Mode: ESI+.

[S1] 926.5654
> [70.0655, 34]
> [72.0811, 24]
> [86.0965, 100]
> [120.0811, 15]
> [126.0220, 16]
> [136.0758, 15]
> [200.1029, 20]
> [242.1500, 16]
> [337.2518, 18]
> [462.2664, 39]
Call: Small ions: 86.0965 C5H12N+, 72.0811 C4H10N+, 70.0655 C4H8N+. No formula scored well. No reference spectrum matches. Retention time: 185 s.

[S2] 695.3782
> [70.0655, 93] C4H8N+
> [72.0811, 65] C4H10N+
> [84.0808, 18] C5H10N+
> [86.0966, 100] C5H12N+
> [89.0598, 37]
> [120.0808, 54]
> [133.0861, 18]
> [136.0759, 30] C8H10NO+
> [217.1344, 37] C13H17N2O+
> [245.1283, 41] C14H17N2O2+
Call: Ion C36H51N6O8+, likely [M+H]+ of C36H50N6O8; structure open. This scan alone may not settle the call. Retention time: 180 s.
Possible structures for C36H50N6O8 [M+H]+ (probability): 0.18 CC(NC(=O)C(N)Cc1ccc(O)cc1)C(=O)N1CCCC1C(=O)NC(Cc1ccccc1)C(=O)NC(C(=O)NC(C(=O)O)C(C)C)C(C)C (in silico) | 0.82 something else

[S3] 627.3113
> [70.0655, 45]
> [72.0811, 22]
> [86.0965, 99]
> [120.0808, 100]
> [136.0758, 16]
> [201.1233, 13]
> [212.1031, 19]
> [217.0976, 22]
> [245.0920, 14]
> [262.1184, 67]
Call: Small ions: 86.0965 C5H12N+, 72.0811 C4H10N+, 70.0655 C4H8N+. No formula scored well. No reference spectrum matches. Retention time: 180 s.

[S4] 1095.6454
> [70.0655, 84] C4H8N+
> [72.0811, 41] C4H10N+
> [86.0965, 100] C5H12N+
> [157.1336, 27] C8H17N2O+
> [171.1126, 24] C8H15N2O2+
> [199.1072, 28] C9H15N2O3+
> [227.1027, 54]
> [242.1498, 58] C11H20N3O3+
> [454.3020, 26]
> [529.2629, 37]
Call: Tentative composition C50H87N12O15+. Retention time: 193 s.

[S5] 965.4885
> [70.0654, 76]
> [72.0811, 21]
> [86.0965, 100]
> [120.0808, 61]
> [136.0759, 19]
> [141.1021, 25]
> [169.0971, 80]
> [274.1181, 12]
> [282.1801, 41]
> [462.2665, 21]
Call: Small ions: 86.0965 C5H12N+, 72.0811 C4H10N+, 70.0654 C4H8N+. No formula scored well. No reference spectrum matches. Retention time: 188 s.

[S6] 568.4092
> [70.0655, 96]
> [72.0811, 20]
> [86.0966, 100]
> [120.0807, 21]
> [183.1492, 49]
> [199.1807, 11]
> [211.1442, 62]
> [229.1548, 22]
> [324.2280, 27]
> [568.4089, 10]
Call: Small ions: 86.0966 C5H12N+, 72.0811 C4H10N+, 70.0655 C4H8N+. Tentative formulas, best first: C34H54N3O4+ (91% of fragment height). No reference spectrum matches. Retention time: 196 s.

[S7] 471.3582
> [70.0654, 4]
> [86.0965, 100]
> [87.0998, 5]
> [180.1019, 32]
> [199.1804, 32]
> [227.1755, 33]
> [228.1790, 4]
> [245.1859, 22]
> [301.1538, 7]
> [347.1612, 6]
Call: Small ions: 86.0965 C5H12N+. Tentative formulas, best first: C29H47N2O3+ (72% of fragment height). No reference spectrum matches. Retention time: 189 s.

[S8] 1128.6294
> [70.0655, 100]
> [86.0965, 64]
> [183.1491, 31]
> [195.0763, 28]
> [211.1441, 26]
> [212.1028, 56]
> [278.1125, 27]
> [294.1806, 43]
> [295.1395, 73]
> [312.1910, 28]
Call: Small ions: 86.0965 C5H12N+, 70.0655 C4H8N+. No formula scored well. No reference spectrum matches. Retention time: 192 s.

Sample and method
Organism: Mus musculus
Acquired on: Q Exactive
Study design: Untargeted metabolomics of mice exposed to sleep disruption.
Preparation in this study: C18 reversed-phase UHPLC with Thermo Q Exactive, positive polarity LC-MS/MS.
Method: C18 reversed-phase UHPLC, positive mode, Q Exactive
Strain: C57BL/6N
Treatment: sleep disruption (group not specified)
Data set: ONR MouseStudy
MassIVE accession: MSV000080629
